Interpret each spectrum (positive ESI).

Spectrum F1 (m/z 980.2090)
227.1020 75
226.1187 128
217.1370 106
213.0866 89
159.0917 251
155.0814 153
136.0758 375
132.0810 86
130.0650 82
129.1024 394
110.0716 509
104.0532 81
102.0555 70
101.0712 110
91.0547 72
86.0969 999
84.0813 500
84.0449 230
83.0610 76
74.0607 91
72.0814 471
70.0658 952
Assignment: Fragments with one fitting formula: 110.0716 C5H8N3+, 102.0555 C4H8NO2+, 101.0712 C4H9N2O+, 91.0547 C7H7+, 86.0969 C5H12N+, 84.0813 C5H10N+, 84.0449 C4H6NO+, 83.0610 C4H7N2+. tR 4.5 min.

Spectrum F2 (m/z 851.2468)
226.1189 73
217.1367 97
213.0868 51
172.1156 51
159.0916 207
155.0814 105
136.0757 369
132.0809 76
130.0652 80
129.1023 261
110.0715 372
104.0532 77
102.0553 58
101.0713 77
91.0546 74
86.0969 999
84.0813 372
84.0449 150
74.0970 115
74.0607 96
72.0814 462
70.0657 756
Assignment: Fragments with one fitting formula: 110.0715 C5H8N3+, 101.0713 C4H9N2O+, 91.0546 C7H7+, 86.0969 C5H12N+, 84.0813 C5H10N+, 84.0449 C4H6NO+, 74.0970 C4H12N+, 72.0814 C4H10N+. tR 4.5 min.

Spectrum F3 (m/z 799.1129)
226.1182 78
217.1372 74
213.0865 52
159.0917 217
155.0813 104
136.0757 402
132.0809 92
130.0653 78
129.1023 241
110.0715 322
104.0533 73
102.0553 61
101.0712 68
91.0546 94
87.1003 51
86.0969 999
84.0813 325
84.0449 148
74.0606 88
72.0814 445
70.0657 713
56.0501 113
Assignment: Fragments with one fitting formula: 110.0715 C5H8N3+, 101.0712 C4H9N2O+, 91.0546 C7H7+, 86.0969 C5H12N+, 84.0813 C5H10N+, 84.0449 C4H6NO+, 74.0606 C3H8NO+, 72.0814 C4H10N+. tR 4.6 min.

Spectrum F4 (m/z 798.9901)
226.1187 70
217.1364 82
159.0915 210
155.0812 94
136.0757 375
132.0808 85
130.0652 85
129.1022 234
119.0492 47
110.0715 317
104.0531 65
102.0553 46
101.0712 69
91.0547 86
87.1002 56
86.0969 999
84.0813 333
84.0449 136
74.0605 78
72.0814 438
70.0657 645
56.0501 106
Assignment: Fragments with one fitting formula: 110.0715 C5H8N3+, 91.0547 C7H7+, 86.0969 C5H12N+, 84.0813 C5H10N+, 84.0449 C4H6NO+, 74.0605 C3H8NO+, 72.0814 C4H10N+, 70.0657 C4H8N+. tR 4.6 min.

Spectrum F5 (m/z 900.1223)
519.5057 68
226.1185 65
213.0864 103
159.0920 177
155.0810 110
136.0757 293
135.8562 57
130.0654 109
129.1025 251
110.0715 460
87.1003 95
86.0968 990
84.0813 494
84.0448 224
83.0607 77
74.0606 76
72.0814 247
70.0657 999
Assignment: Fragments with one fitting formula: 110.0715 C5H8N3+, 86.0968 C5H12N+, 84.0813 C5H10N+, 84.0448 C4H6NO+, 83.0607 C4H7N2+, 74.0606 C3H8NO+, 72.0814 C4H10N+, 70.0657 C4H8N+. tR 4.6 min.

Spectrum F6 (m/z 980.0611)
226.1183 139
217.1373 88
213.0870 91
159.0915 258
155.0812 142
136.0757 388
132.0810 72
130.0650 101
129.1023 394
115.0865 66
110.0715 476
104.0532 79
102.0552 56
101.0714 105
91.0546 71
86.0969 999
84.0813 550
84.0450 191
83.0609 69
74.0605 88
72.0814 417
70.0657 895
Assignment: Fragments with one fitting formula: 110.0715 C5H8N3+, 101.0714 C4H9N2O+, 91.0546 C7H7+, 86.0969 C5H12N+, 84.0813 C5H10N+, 84.0450 C4H6NO+, 74.0605 C3H8NO+, 72.0814 C4H10N+. tR 4.6 min.

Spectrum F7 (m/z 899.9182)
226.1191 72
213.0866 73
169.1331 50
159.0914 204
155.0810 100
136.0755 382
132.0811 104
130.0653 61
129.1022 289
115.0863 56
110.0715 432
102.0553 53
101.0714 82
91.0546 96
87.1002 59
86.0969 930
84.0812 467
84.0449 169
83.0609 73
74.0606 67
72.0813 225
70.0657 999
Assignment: Fragments with one fitting formula: 110.0715 C5H8N3+, 101.0714 C4H9N2O+, 91.0546 C7H7+, 86.0969 C5H12N+, 84.0812 C5H10N+, 84.0449 C4H6NO+, 83.0609 C4H7N2+, 72.0813 C4H10N+. tR 4.8 min.

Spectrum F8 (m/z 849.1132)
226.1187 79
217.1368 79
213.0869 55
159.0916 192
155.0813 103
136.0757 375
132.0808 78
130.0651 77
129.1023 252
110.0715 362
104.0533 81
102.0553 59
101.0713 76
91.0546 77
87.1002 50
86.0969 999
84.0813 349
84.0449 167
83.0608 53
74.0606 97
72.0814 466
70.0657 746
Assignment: Fragments with one fitting formula: 110.0715 C5H8N3+, 102.0553 C4H8NO2+, 101.0713 C4H9N2O+, 91.0546 C7H7+, 86.0969 C5H12N+, 84.0813 C5H10N+, 84.0449 C4H6NO+, 74.0606 C3H8NO+. tR 4.8 min.

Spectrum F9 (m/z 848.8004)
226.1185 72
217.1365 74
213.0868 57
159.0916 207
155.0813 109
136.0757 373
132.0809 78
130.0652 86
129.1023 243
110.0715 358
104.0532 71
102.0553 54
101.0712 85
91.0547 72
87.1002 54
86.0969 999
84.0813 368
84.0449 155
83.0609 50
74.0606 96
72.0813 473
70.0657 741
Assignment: Fragments with one fitting formula: 110.0715 C5H8N3+, 101.0712 C4H9N2O+, 86.0969 C5H12N+, 84.0813 C5H10N+, 84.0449 C4H6NO+, 74.0606 C3H8NO+, 72.0813 C4H10N+, 70.0657 C4H8N+. tR 4.8 min.

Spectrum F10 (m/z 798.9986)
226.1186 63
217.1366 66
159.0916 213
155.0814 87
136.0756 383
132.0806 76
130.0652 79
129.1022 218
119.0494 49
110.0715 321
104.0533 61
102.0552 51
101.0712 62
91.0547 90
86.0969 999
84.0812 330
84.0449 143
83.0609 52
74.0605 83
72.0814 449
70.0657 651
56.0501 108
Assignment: Fragments with one fitting formula: 110.0715 C5H8N3+, 91.0547 C7H7+, 86.0969 C5H12N+, 84.0812 C5H10N+, 84.0449 C4H6NO+, 74.0605 C3H8NO+, 72.0814 C4H10N+, 70.0657 C4H8N+. tR 4.9 min.

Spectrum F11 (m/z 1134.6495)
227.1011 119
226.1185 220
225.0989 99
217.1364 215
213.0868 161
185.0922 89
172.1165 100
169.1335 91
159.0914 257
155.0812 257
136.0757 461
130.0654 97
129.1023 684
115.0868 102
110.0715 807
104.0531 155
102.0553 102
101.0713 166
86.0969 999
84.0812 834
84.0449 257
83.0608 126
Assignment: Fragments with one fitting formula: 115.0868 C5H11N2O+, 110.0715 C5H8N3+, 102.0553 C4H8NO2+, 101.0713 C4H9N2O+, 86.0969 C5H12N+, 84.0812 C5H10N+, 84.0449 C4H6NO+, 83.0608 C4H7N2+. tR 5.0 min.

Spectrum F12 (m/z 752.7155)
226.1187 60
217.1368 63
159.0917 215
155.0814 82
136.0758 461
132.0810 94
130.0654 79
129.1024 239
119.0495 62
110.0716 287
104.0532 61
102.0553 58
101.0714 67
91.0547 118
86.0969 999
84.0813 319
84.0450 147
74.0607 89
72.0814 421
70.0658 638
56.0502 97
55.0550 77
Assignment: Fragments with one fitting formula: 110.0716 C5H8N3+, 102.0553 C4H8NO2+, 101.0714 C4H9N2O+, 91.0547 C7H7+, 86.0969 C5H12N+, 84.0813 C5H10N+, 84.0450 C4H6NO+. tR 5.1 min.

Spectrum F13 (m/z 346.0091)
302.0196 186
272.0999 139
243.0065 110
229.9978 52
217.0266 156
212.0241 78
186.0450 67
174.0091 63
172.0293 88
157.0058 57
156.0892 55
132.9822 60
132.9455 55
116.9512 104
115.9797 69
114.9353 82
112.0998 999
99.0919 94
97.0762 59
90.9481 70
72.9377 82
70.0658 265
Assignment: Mass differences fit CO2 to 302.0196. Fragments with one fitting formula: 99.0919 C5H11N2+, 97.0762 C5H9N2+. tR 5.1 min.

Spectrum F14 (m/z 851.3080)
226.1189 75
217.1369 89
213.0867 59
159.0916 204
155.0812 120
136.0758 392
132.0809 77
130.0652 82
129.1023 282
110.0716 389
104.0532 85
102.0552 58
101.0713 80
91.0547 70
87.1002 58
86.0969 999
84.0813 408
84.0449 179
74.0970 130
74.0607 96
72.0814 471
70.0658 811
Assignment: Fragments with one fitting formula: 110.0716 C5H8N3+, 102.0552 C4H8NO2+, 101.0713 C4H9N2O+, 91.0547 C7H7+, 86.0969 C5H12N+, 84.0813 C5H10N+, 84.0449 C4H6NO+, 74.0970 C4H12N+. tR 5.1 min.

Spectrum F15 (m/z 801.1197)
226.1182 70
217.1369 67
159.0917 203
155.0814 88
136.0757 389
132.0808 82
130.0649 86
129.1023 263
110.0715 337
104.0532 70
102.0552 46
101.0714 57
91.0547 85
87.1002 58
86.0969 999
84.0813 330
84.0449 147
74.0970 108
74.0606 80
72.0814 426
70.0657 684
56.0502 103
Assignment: Fragments with one fitting formula: 110.0715 C5H8N3+, 101.0714 C4H9N2O+, 91.0547 C7H7+, 86.0969 C5H12N+, 84.0813 C5H10N+, 84.0449 C4H6NO+, 74.0606 C3H8NO+, 72.0814 C4H10N+. tR 5.1 min.

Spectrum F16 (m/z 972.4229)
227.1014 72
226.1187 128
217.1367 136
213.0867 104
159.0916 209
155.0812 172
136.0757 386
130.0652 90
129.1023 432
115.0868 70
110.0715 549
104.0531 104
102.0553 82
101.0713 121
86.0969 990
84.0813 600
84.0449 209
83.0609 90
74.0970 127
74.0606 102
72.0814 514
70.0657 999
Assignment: Fragments with one fitting formula: 110.0715 C5H8N3+, 101.0713 C4H9N2O+, 86.0969 C5H12N+, 84.0813 C5H10N+, 84.0449 C4H6NO+, 74.0970 C4H12N+, 74.0606 C3H8NO+, 72.0814 C4H10N+. tR 5.2 min.

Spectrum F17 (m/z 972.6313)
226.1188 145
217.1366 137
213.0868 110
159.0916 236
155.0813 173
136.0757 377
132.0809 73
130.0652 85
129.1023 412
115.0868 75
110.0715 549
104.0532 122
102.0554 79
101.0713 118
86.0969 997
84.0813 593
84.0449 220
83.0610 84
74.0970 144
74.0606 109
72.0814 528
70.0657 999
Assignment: Fragments with one fitting formula: 110.0715 C5H8N3+, 102.0554 C4H8NO2+, 101.0713 C4H9N2O+, 86.0969 C5H12N+, 84.0813 C5H10N+, 84.0449 C4H6NO+, 83.0610 C4H7N2+, 74.0606 C3H8NO+. tR 5.3 min.

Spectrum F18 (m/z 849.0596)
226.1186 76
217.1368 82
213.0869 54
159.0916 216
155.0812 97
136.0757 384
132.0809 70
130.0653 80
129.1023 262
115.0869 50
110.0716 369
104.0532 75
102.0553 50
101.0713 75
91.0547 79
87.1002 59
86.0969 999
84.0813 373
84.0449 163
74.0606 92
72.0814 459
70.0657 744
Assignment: Fragments with one fitting formula: 110.0716 C5H8N3+, 101.0713 C4H9N2O+, 91.0547 C7H7+, 86.0969 C5H12N+, 84.0813 C5H10N+, 84.0449 C4H6NO+. tR 5.4 min.

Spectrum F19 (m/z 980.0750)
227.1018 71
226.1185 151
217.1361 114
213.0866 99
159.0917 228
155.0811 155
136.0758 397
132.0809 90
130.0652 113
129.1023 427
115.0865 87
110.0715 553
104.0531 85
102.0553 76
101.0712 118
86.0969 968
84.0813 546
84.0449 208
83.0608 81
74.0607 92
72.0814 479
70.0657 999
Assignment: Fragments with one fitting formula: 115.0865 C5H11N2O+, 110.0715 C5H8N3+, 101.0712 C4H9N2O+, 86.0969 C5H12N+, 84.0813 C5H10N+, 84.0449 C4H6NO+, 83.0608 C4H7N2+, 72.0814 C4H10N+. tR 5.4 min.

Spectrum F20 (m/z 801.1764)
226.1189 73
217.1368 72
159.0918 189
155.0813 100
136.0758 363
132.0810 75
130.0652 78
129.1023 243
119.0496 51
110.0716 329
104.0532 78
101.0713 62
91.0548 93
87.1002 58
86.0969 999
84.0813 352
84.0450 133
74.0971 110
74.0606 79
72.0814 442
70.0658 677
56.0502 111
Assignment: Fragments with one fitting formula: 110.0716 C5H8N3+, 101.0713 C4H9N2O+, 91.0548 C7H7+, 86.0969 C5H12N+, 84.0813 C5H10N+, 84.0450 C4H6NO+, 74.0606 C3H8NO+. tR 5.4 min.

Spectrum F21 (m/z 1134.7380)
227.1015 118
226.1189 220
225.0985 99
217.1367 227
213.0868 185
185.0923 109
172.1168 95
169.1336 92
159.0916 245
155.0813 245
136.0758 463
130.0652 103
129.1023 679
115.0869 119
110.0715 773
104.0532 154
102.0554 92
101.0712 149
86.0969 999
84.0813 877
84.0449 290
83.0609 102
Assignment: Fragments with one fitting formula: 169.1336 C9H17N2O+, 115.0869 C5H11N2O+, 110.0715 C5H8N3+, 101.0712 C4H9N2O+, 86.0969 C5H12N+, 84.0813 C5H10N+, 84.0449 C4H6NO+, 83.0609 C4H7N2+. tR 5.4 min.

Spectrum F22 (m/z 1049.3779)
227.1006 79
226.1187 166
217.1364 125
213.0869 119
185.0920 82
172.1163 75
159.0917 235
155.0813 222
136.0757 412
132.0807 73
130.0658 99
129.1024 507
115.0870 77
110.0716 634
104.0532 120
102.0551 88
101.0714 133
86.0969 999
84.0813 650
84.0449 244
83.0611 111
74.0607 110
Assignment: Fragments with one fitting formula: 115.0870 C5H11N2O+, 110.0716 C5H8N3+, 102.0551 C4H8NO2+, 101.0714 C4H9N2O+, 86.0969 C5H12N+, 84.0813 C5H10N+, 84.0449 C4H6NO+. tR 5.4 min.

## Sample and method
Acquired on: Q Exactive HF
Preparation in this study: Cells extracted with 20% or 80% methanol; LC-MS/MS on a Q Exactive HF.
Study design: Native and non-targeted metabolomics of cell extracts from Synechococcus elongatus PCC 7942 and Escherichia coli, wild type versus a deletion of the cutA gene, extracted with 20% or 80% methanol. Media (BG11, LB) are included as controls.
This injection: run type: pooled QC
Project: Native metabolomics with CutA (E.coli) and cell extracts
